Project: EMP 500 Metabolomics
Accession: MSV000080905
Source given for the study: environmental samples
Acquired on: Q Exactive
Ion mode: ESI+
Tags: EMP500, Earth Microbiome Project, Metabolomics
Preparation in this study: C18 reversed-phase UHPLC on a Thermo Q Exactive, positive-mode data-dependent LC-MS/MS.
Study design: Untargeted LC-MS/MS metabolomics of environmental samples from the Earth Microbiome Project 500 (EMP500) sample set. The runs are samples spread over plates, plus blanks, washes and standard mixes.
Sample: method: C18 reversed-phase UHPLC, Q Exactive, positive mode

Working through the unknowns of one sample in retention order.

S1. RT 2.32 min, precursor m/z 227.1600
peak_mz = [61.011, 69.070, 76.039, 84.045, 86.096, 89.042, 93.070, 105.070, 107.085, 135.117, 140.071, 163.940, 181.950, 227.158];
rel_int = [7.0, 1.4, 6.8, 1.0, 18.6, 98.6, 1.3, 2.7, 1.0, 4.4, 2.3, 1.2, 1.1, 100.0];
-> No confident formula. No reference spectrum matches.

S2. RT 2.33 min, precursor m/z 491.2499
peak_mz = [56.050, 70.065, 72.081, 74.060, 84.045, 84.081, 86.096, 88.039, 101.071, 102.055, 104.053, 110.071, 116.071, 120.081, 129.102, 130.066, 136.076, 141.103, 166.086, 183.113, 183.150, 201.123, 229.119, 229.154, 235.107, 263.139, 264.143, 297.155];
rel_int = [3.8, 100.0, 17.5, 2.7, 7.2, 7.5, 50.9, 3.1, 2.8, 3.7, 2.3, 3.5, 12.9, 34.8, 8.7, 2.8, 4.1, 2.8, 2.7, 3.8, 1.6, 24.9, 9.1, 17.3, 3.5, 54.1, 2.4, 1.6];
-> Ion formula probably C24H35N4O7+. (p = 0.86).
Peaks:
263.139: C14H19N2O3+
229.154: C11H21N2O3+
229.119: C10H17N2O4+
201.123: C9H17N2O3+
136.076: C8H10NO+
129.102: C6H13N2O+
120.081: C8H10N+
116.071: C5H10NO2+
86.096: C5H12N+
84.081: C5H10N+
84.045: C4H6NO+
72.081: C4H10N+
70.065: C4H8N+

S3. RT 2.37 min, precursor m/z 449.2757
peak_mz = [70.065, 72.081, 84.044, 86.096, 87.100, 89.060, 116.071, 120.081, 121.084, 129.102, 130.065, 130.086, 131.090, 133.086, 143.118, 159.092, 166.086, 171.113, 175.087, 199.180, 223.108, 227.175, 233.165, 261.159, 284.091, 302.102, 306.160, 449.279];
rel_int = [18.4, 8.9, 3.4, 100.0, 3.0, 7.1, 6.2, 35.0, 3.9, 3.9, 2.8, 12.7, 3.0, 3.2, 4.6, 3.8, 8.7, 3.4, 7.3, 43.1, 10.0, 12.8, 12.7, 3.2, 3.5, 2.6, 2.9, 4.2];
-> [M+H]+ of C23H36N4O5; a weak lead is CC(C)CC(N)C(=O)NC(CC(C)C)C(=O)NCC(=O)NC(Cc1ccccc1)C(=O)O or something close to it. (p = 0.52).
Peaks:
449.279: C23H37N4O5+ precursor
233.165: C14H21N2O+
227.175: C12H23N2O2+
223.108: C11H15N2O3+
199.180: C11H23N2O+
175.087: C10H11N2O+
166.086: C9H12NO2+
143.118: C7H15N2O+
130.086: C6H12NO2+
120.081: C8H10N+
116.071: C5H10NO2+
86.096: C5H12N+
72.081: C4H10N+
70.065: C4H8N+

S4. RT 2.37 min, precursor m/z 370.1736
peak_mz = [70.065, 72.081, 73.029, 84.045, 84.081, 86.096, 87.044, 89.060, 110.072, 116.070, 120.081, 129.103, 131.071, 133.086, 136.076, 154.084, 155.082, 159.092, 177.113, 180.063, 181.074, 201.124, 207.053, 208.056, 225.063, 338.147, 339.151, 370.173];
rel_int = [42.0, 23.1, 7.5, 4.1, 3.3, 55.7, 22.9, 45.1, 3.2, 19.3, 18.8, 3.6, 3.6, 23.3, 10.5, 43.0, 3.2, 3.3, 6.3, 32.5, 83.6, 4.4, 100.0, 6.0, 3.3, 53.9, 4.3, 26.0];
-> Ion formula probably C18H25N3NaO4+. (p = 0.62).
Peaks:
370.173: C18H25N3NaO4+ precursor
338.147: C17H21N3NaO3+ loss of CH4O
207.053: C11H8N2NaO+
181.074: C10H10N2Na+
180.063: C7H11NNaO3+
154.084: C6H13NNaO2+
136.076: C8H10NO+
120.081: C8H10N+
116.070: C5H10NO2+
87.044: C4H7O2+
86.096: C5H12N+
84.045: C4H6NO+
73.029: C3H5O2+
72.081: C4H10N+
70.065: C4H8N+

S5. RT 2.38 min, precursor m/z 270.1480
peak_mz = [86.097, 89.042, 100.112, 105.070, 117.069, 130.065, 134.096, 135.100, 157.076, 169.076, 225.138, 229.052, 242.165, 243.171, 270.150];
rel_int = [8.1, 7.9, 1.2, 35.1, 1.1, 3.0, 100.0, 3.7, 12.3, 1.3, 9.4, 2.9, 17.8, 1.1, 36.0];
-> Ion formula probably C17H20NO2+. (p = 0.81).
Peaks:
270.150: C17H20NO2+ precursor
134.096: C9H12N+
105.070: C8H9+
86.097: C5H12N+

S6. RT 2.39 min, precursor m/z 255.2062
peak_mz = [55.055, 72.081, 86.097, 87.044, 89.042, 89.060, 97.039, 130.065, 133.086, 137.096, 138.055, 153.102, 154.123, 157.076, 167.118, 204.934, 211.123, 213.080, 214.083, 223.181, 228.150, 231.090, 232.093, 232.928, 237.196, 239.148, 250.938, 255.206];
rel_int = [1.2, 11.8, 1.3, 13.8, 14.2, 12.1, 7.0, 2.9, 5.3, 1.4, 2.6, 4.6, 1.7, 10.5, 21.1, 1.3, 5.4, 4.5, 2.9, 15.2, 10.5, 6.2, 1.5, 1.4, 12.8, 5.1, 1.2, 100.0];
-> Precursor loses H2O to 237.196, CH4O to 223.181. Small ions: 167.118 C9H15N2O+, 154.123 C9H16NO+, 153.102 C8H13N2O+, 137.096 C9H13O+, 97.039 C4H5N2O+, 89.060 C4H9O2+, 87.044 C4H7O2+, 86.097 C5H12N+, 72.081 C4H10N+, 55.055 C4H7+. Possible markers: 89.060 (polyethylene glycol unit). No confident formula. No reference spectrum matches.

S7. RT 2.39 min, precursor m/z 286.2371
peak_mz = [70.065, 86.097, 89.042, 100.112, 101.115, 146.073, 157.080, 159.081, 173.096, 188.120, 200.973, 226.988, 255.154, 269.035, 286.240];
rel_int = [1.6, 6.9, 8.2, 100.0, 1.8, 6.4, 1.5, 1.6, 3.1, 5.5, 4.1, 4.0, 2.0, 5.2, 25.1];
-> Composition C16H32NO3+; not identified further. This scan alone may not settle the call. (p = 0.95)

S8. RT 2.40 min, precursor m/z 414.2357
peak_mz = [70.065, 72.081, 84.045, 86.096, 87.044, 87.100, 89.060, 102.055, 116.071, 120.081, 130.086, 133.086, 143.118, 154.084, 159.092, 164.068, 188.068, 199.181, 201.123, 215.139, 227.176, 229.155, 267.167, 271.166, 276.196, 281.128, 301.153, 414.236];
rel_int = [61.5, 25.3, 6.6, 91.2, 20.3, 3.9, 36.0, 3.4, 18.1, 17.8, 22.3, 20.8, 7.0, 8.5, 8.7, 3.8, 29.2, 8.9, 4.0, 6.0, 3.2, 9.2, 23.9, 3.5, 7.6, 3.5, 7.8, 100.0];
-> [M+Na]+ of C21H33N3O4; a weak lead is Leu-Leu-Phe, CC(C)CC(N)C(=O)NC(CC(C)C)C(=O)NC(Cc1ccccc1)C(=O)O or something close to it. Likely class: Polypeptides. This ion alone may not settle the call. (p = 0.51).
Peaks:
414.236: C21H33N3NaO4+ precursor
301.153: C15H22N2NaO3+
276.196: C17H26NO2+
267.167: C12H24N2NaO3+
229.155: C11H21N2O3+
215.139: C10H19N2O3+
201.123: C9H17N2O3+
199.181: C11H23N2O+
188.068: C9H11NNaO2+
164.068: C7H11NNaO2+
159.092: C10H11N2+
154.084: C6H13NNaO2+
143.118: C7H15N2O+
130.086: C6H12NO2+
120.081: C8H10N+
116.071: C5H10NO2+
87.044: C4H7O2+
86.096: C5H12N+
84.045: C4H6NO+
72.081: C4H10N+
70.065: C4H8N+

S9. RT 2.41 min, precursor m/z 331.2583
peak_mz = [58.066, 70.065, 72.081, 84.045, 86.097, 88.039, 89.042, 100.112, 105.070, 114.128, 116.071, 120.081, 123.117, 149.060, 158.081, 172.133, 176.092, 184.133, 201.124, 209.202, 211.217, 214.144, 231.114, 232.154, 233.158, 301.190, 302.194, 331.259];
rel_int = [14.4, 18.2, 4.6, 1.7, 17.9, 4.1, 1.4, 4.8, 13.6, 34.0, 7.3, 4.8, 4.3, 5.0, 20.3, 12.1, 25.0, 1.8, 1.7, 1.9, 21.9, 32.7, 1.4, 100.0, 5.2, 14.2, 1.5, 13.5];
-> Ranked ion formulas (unconfirmed): C17H35N2O4+ (92% of fragment height). If C17H35N2O4+: assigned ions: 232.154 C11H22NO4+, 214.144 C11H20NO3+, 211.217 C13H27N2+, 176.092 C7H14NO4+, 172.133 C9H18NO2+, 158.081 C7H12NO3+, 149.060 C9H9O2+, 123.117 C9H15+, 120.081 C8H10N+, 116.071 C5H10NO2+, 114.128 C7H16N+, 105.070 C8H9+, 100.112 C6H14N+, 88.039 C3H6NO2+, 86.097 C5H12N+, 72.081 C4H10N+, 70.065 C4H8N+, 58.066 C3H8N+. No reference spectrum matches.

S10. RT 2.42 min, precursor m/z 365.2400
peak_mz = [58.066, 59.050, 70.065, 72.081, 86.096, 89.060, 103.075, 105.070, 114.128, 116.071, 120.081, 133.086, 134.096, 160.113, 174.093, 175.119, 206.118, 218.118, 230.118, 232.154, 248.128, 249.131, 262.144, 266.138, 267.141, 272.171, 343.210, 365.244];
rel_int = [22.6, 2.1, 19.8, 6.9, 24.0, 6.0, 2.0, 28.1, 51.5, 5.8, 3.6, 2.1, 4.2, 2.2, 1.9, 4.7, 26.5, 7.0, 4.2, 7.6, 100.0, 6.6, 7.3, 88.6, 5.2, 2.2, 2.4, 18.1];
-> Ion formula probably C18H34N2NaO4+. This ion alone may not settle the call.

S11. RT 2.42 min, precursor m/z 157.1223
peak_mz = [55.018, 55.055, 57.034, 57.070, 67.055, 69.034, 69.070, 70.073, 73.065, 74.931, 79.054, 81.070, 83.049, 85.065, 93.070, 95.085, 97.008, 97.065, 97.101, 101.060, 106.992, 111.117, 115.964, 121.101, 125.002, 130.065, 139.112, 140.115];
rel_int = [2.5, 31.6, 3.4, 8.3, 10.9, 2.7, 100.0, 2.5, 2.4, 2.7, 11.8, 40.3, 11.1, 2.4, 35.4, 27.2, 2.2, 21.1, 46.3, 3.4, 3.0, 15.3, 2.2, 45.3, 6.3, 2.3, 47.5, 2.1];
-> [M+H]+ of C9H16O2; a weak lead is Delta-nonalactone, CCCCC1CCCC(=O)O1 or something close to it. Likely class: Lactones. (p = 0.50).
Peaks:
139.112: C9H15O+ loss of H2O
121.101: C9H13+ loss of 2 H2O
111.117: C8H15+ loss of CH2O2
97.101: C7H13+ loss of C2H4O2
97.065: C6H9O+ loss of C3H8O
95.085: C7H11+ loss of C2H6O2
93.070: C7H9+ loss of C2H8O2
83.049: C5H7O+ loss of C4H10O
81.070: C6H9+ loss of C3H8O2
79.054: C6H7+ loss of C3H10O2
69.070: C5H9+ loss of C4H8O2
67.055: C5H7+ loss of C4H10O2
57.070: C4H9+
55.055: C4H7+
Structure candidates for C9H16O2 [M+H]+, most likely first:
28% Delta-nonalactone, CCCCC1CCCC(=O)O1
14% -Nonanolactone, CCCCCC1CCC(=O)O1
5% 3-Methyl-4-octanolide, CCCCC1OC(=O)CC1C
3% 4-Hydroxynonenal, CCCCCC(O)C=CC=O
50% none of these

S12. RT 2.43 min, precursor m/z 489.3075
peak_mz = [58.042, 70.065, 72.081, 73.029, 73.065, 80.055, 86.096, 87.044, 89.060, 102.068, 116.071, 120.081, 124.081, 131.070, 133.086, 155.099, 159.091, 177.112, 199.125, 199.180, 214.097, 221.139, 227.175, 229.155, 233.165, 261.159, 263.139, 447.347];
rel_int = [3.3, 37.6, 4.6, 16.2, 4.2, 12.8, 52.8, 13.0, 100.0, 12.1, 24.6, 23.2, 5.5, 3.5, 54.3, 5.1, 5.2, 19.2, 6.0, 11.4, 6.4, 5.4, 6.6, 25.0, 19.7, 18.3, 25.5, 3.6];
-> Likely formula C26H40N4O5 ([M+H]+, ion C26H41N4O5+). This scan alone may not settle the call. (p = 0.88).
Peaks:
263.139: C14H19N2O3+
261.159: C15H21N2O2+
233.165: C14H21N2O+
229.155: C11H21N2O3+
227.175: C12H23N2O2+
214.097: C12H12N3O+
199.180: C11H23N2O+
159.091: C10H11N2+
120.081: C8H10N+
116.071: C5H10NO2+
87.044: C4H7O2+
86.096: C5H12N+
73.065: C4H9O+
73.029: C3H5O2+
72.081: C4H10N+
70.065: C4H8N+

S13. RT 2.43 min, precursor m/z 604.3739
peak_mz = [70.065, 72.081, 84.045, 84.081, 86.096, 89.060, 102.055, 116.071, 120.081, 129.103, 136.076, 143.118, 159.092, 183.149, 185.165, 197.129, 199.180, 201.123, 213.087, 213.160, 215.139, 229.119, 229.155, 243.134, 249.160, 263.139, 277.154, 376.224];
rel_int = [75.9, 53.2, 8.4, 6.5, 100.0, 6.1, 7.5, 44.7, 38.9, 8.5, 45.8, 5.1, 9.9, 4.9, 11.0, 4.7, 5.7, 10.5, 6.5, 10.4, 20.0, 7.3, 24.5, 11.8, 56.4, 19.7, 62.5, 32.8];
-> Small ions: 159.092 C10H11N2+, 143.118 C7H15N2O+, 136.076 C8H10NO+, 129.103 C6H13N2O+, 120.081 C8H10N+, 116.071 C5H10NO2+, 102.055 C4H8NO2+, 89.060 C4H9O2+, 86.096 C5H12N+, 84.081 C5H10N+, 84.045 C4H6NO+, 72.081 C4H10N+, 70.065 C4H8N+. Possible markers: 136.076 (tyrosine immonium), 120.081 (phenylalanine immonium), 86.096 (leucine or isoleucine immonium). Ranked ion formulas (unconfirmed): C36H50N3O5+ (100% of fragment height). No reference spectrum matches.

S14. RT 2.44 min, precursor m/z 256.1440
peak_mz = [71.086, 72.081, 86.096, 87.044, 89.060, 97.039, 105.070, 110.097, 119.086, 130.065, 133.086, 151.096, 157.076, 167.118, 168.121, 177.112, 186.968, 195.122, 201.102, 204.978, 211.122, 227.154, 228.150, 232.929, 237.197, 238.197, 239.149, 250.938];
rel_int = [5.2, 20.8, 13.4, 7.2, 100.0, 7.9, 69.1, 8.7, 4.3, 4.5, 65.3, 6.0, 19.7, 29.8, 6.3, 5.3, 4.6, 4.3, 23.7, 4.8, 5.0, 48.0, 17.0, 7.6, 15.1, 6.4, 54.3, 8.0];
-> Precursor loses CO to 228.150. Small ions: 167.118 C9H15N2O+, 157.076 C10H9N2+, 133.086 C6H13O3+, 110.097 C7H12N+, 105.070 C8H9+, 97.039 C4H5N2O+, 89.060 C4H9O2+, 86.096 C5H12N+, 72.081 C4H10N+, 71.086 C5H11+. Possible markers: 133.086 (polyethylene glycol unit), 89.060 (polyethylene glycol unit). No confident formula. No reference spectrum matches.

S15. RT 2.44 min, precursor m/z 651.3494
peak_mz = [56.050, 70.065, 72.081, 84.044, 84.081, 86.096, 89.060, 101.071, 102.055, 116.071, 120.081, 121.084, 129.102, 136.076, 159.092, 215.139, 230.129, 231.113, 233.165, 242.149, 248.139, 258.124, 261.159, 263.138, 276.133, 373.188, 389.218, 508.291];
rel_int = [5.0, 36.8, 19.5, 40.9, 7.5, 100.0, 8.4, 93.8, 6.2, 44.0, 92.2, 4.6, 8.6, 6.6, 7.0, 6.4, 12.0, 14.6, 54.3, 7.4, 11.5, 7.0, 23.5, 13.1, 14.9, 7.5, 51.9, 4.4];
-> Likely formula C34H46N6O7 ([M+H]+, ion C34H47N6O7+). (p = 0.76).
Peaks:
508.291: C28H38N5O4+
389.218: C20H29N4O4+
276.133: C14H18N3O3+
263.138: C14H19N2O3+
261.159: C15H21N2O2+
258.124: C14H16N3O2+
248.139: C13H18N3O2+
242.149: C11H20N3O3+
233.165: C14H21N2O+
231.113: C13H15N2O2+
230.129: C13H16N3O+
215.139: C10H19N2O3+
159.092: C10H11N2+
136.076: C8H10NO+
129.102: C6H13N2O+
120.081: C8H10N+
116.071: C5H10NO2+
102.055: C4H8NO2+
101.071: C4H9N2O+
86.096: C5H12N+
84.081: C5H10N+
84.044: C4H6NO+
72.081: C4H10N+
70.065: C4H8N+
56.050: C3H6N+

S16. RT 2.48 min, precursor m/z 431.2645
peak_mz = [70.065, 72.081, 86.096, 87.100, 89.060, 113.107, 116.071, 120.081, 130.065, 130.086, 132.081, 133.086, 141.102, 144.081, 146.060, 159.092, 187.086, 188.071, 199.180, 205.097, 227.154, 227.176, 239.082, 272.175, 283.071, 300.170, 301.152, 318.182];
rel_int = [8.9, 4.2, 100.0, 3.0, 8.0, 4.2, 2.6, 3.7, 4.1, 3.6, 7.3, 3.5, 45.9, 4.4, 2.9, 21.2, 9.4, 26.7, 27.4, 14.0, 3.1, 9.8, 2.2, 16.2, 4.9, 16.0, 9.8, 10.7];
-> [M+H]+ of C23H34N4O4; a weak lead is CCC(C)C(NC(=O)C(N)CC(C)C)C(=O)NC(Cc1c[nH]c2ccccc12)C(=O)O or something close to it. Likely class: Polypeptides. (p = 0.53).
Peaks:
318.182: C17H24N3O3+
300.170: C17H22N3O2+
272.175: C16H22N3O+
227.176: C12H23N2O2+
205.097: C11H13N2O2+
199.180: C11H23N2O+
188.071: C11H10NO2+
187.086: C11H11N2O+
159.092: C10H11N2+
144.081: C10H10N+
141.102: C7H13N2O+
132.081: C9H10N+
130.065: C9H8N+
113.107: C6H13N2+
86.096: C5H12N+
72.081: C4H10N+
70.065: C4H8N+
Structure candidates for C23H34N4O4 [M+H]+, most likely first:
7% CC(C)CC(N)C(=O)NC(CC(C)C)C(=O)NC(Cc1c[nH]c2ccccc12)C(=O)O
4% CCC(C)C(NC(=O)C(N)CC(C)C)C(=O)NC(Cc1c[nH]c2ccccc12)C(=O)O
89% none of these

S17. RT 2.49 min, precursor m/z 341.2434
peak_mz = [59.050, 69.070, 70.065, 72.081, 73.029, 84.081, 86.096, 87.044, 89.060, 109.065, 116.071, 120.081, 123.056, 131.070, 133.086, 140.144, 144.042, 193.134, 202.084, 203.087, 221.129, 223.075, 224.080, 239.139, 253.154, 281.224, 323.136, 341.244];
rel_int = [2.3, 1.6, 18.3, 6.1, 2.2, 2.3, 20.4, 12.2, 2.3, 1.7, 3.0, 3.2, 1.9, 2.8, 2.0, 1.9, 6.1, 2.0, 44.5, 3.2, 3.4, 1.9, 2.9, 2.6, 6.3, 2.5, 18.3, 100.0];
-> Ion formula probably C18H33N2O4+. This ion alone may not settle the call. (p = 0.55).
Peaks:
341.244: C18H33N2O4+ precursor
253.154: C13H21N2O3+ loss of C5H12O
239.139: C12H19N2O3+
193.134: C11H17N2O+
140.144: C9H18N+
131.070: C6H11O3+
123.056: C6H7N2O+
120.081: C8H10N+
116.071: C5H10NO2+
87.044: C4H7O2+
86.096: C5H12N+
84.081: C5H10N+
73.029: C3H5O2+
72.081: C4H10N+
70.065: C4H8N+
59.050: C3H7O+

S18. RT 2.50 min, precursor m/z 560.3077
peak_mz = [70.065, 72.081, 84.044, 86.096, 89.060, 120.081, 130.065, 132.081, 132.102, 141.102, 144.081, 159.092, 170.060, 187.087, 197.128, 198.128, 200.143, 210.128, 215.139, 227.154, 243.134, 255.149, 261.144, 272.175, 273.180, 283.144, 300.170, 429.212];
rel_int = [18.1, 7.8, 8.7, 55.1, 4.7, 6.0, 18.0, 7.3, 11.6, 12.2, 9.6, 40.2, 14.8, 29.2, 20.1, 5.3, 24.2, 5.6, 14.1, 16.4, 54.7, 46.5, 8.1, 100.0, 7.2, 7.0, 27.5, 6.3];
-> Ion formula probably C28H42N5O7+. Likely class: Polypeptides. (p = 0.88).
Peaks:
429.212: C22H29N4O5+
300.170: C17H22N3O2+
283.144: C17H19N2O2+
272.175: C16H22N3O+
261.144: C11H21N2O5+
255.149: C16H19N2O+
243.134: C11H19N2O4+
227.154: C15H19N2+
215.139: C10H19N2O3+
210.128: C15H16N+
200.143: C14H18N+
198.128: C14H16N+
197.128: C10H17N2O2+
187.087: C11H11N2O+
170.060: C11H8NO+
159.092: C10H11N2+
144.081: C10H10N+
141.102: C7H13N2O+
132.102: C6H14NO2+
132.081: C9H10N+
130.065: C9H8N+
120.081: C8H10N+
86.096: C5H12N+
84.044: C4H6NO+
72.081: C4H10N+
70.065: C4H8N+

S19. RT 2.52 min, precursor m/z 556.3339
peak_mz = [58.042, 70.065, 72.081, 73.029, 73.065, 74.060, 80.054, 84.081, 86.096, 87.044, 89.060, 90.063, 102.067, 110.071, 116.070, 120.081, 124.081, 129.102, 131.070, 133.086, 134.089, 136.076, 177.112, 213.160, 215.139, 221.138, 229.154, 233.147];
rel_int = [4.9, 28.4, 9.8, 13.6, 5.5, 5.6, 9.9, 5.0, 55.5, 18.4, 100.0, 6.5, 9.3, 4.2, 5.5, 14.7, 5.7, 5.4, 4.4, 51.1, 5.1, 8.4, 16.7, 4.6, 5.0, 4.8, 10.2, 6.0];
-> Ion formula probably C26H46N5O8+. This scan alone may not settle the call. (p = 0.72).
Peaks:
229.154: C11H21N2O3+
221.138: C10H21O5+
215.139: C10H19N2O3+
213.160: C11H21N2O2+
177.112: C8H17O4+
136.076: C8H10NO+
133.086: C6H13O3+
131.070: C6H11O3+
129.102: C6H13N2O+
120.081: C8H10N+
116.070: C5H10NO2+
110.071: C5H8N3+
89.060: C4H9O2+
87.044: C4H7O2+
86.096: C5H12N+
84.081: C5H10N+
74.060: C3H8NO+
73.065: C4H9O+
73.029: C3H5O2+
72.081: C4H10N+
70.065: C4H8N+
